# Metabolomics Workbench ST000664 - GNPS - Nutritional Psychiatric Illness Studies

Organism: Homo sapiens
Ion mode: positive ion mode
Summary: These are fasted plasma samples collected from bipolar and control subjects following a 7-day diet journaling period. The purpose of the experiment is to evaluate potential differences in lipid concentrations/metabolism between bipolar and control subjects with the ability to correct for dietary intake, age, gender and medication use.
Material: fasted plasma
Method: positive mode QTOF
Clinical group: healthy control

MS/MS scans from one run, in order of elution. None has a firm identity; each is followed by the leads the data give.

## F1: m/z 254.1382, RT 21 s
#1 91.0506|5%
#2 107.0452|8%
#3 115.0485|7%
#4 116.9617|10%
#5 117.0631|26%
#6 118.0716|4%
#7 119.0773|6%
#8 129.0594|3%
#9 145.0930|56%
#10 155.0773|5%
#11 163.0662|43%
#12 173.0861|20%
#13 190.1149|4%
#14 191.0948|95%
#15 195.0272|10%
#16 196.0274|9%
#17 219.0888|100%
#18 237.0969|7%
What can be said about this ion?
The ion is C13H20NO4+. This scan alone may not settle the call.

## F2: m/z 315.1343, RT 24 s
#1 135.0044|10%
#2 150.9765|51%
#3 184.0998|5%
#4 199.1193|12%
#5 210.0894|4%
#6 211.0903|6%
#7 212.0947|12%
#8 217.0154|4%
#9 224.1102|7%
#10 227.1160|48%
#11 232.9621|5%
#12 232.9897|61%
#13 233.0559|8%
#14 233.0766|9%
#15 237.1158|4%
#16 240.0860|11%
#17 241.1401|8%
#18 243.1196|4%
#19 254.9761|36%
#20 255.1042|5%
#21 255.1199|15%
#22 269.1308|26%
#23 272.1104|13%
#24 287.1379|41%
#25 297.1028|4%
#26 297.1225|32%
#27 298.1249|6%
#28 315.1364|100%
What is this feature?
The ion is C17H19N2O4+. This scan alone may not settle the call.

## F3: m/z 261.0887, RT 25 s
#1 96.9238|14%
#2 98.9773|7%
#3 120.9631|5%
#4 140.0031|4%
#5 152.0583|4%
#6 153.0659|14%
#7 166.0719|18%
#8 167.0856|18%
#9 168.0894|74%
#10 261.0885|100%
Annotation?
The ion is C13H18KO3+. This ion alone may not settle the call. Some main peaks are unassigned, so the spectrum may be mixed.

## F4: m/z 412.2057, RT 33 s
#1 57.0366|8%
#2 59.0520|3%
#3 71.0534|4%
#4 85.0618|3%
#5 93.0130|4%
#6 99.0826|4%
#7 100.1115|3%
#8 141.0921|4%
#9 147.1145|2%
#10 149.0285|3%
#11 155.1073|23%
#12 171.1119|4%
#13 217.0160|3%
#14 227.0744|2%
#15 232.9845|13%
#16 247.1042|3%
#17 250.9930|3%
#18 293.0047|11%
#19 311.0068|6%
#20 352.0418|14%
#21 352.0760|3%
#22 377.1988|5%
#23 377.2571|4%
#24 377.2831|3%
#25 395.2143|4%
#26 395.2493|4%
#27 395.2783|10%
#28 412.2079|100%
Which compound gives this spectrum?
Low-mass fragments fit 141.0921 C8H13O2+, 100.1115 C6H14N+.

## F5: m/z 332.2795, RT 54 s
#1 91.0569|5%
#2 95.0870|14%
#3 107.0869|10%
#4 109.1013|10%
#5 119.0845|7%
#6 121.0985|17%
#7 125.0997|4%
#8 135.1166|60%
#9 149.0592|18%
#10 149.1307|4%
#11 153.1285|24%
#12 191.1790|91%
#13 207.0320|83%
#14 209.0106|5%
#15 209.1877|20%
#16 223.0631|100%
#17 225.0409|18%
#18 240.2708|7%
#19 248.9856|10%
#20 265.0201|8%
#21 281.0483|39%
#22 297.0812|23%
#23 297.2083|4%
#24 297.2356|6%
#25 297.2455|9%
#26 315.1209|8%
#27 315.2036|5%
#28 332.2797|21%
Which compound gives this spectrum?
Reads as siloxane background ion. Confidence 0.95.

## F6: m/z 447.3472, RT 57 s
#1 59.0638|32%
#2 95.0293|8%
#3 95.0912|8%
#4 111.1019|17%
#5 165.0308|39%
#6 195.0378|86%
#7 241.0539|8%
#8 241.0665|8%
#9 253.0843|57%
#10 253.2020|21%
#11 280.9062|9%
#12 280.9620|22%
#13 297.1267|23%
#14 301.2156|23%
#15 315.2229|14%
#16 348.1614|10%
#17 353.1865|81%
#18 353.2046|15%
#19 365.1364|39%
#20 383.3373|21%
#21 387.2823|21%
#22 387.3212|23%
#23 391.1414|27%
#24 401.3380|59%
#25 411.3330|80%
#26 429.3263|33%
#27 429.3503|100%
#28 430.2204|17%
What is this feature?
Best ion formula, uncertain: C28H47O4+. This scan alone may not settle the call.

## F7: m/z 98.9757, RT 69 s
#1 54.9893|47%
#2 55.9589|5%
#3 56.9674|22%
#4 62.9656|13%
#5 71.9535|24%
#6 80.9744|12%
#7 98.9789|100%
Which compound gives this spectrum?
Reads as inorganic or metal-containing ion. Confidence 0.80.

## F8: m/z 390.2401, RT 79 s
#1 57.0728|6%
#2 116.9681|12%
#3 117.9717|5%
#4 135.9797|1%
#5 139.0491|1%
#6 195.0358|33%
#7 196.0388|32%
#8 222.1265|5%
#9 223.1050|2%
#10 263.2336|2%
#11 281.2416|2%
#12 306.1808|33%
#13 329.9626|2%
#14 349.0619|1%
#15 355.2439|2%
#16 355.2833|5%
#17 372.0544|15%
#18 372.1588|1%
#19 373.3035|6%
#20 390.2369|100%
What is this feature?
Formula candidates: C19H37NO5P+ (score 0.09, explains 48%).

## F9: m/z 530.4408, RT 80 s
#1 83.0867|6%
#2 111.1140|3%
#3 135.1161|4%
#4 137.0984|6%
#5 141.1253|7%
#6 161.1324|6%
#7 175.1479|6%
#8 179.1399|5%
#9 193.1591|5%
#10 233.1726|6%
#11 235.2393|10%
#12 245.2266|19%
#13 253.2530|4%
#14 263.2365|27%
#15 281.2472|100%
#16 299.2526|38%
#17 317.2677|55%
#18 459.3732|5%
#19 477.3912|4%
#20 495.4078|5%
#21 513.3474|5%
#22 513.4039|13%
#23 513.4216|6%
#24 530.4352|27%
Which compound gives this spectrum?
C30H60NO6+; most likely C30H56O6 as [M+NH4]+. No structure assigned. Confidence 0.84.
Peak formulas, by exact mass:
  m/z 83.0867 C6H11+
  m/z 161.1324 C12H17+
  m/z 175.1479 C13H19+
  m/z 193.1591 C13H21O+
  m/z 245.2266 C18H29+
  m/z 263.2365 C18H31O+
  m/z 281.2472 C18H33O2+
  m/z 317.2677 C18H37O4+
  m/z 477.3912 C30H53O4+ (loss of 2 H2O + NH3)
  m/z 495.4078 C30H55O5+ (loss of H2O + NH3)

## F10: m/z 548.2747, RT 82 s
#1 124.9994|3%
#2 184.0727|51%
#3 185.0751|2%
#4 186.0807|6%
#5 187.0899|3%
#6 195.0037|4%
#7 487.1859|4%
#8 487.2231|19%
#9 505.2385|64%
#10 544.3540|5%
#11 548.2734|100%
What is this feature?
Best ion formula, uncertain: C27H44NNaO7P+. Class: Glycerophospholipids. Confidence 0.79.
Peak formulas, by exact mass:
  m/z 195.0037 C3H9NaO6P+
  m/z 487.2231 C25H37NaO6P+ (loss of C2H7NO)
  m/z 548.2734 C27H44NNaO7P+ precursor

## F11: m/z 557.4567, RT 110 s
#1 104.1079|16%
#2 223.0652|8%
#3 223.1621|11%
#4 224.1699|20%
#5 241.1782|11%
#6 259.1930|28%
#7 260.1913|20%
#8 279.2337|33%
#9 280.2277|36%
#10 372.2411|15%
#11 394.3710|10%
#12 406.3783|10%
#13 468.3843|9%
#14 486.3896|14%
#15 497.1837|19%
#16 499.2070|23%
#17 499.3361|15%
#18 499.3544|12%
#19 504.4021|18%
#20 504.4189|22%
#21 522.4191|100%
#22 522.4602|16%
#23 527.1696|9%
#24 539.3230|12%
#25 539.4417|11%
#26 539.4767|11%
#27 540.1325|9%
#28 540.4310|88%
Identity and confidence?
Mass differences fit NH3 to 540.4310, H2O + NH3 to 522.4191. Low-mass fragments fit 104.1079 C5H14NO+.

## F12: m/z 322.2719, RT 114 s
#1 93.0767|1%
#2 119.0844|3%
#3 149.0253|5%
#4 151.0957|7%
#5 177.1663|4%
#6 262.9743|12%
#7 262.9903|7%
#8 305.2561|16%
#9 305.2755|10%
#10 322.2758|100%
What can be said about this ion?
The ion is C20H36NO2+. This scan alone may not settle the call.

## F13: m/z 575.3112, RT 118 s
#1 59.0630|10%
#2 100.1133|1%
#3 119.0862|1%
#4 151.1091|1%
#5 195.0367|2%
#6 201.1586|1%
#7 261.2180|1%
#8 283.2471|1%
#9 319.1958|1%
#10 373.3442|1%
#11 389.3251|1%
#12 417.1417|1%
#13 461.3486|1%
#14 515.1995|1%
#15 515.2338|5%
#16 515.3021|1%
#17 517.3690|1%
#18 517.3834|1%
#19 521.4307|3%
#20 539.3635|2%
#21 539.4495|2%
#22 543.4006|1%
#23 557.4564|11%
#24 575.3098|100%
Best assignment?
Low-mass fragments fit 119.0862 C9H11+, 100.1133 C6H14N+.

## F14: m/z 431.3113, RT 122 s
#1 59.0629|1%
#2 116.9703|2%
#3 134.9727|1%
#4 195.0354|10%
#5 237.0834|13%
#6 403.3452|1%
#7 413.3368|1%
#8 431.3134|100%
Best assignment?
Best ion formula, uncertain: C25H44NaO4+. This ion alone may not settle the call.

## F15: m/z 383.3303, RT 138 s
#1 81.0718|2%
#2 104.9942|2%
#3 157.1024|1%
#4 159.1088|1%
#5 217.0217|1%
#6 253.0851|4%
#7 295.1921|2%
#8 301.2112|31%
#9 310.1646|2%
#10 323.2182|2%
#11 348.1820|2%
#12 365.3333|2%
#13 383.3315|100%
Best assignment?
Best ion formula, uncertain: C27H43O+. The call may need more than this one scan.

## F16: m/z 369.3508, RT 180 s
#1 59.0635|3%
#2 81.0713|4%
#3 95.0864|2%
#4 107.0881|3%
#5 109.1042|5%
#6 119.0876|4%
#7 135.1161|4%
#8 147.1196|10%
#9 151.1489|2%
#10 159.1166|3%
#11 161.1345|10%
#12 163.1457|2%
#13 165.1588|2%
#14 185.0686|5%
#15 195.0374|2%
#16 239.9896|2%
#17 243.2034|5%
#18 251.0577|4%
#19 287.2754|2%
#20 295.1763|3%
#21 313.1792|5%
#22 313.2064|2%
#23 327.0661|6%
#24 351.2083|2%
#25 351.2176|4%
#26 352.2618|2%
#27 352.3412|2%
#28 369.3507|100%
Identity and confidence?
Best ion formula, uncertain: C27H45+.

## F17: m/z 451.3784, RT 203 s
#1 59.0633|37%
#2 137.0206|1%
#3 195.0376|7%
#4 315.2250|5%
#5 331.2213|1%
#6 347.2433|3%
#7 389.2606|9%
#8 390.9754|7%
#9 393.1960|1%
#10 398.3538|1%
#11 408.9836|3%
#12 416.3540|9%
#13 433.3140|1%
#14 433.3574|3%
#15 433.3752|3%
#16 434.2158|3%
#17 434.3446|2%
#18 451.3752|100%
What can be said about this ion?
Best ion formula, uncertain: C26H52NaO4+. This ion alone may not settle the call.

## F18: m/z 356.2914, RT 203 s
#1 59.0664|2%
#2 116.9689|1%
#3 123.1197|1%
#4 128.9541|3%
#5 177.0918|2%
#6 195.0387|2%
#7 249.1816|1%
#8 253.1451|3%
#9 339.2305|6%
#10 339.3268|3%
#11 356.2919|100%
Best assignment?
Best ion formula, uncertain: C22H39NNaO+. This ion alone may not settle the call.

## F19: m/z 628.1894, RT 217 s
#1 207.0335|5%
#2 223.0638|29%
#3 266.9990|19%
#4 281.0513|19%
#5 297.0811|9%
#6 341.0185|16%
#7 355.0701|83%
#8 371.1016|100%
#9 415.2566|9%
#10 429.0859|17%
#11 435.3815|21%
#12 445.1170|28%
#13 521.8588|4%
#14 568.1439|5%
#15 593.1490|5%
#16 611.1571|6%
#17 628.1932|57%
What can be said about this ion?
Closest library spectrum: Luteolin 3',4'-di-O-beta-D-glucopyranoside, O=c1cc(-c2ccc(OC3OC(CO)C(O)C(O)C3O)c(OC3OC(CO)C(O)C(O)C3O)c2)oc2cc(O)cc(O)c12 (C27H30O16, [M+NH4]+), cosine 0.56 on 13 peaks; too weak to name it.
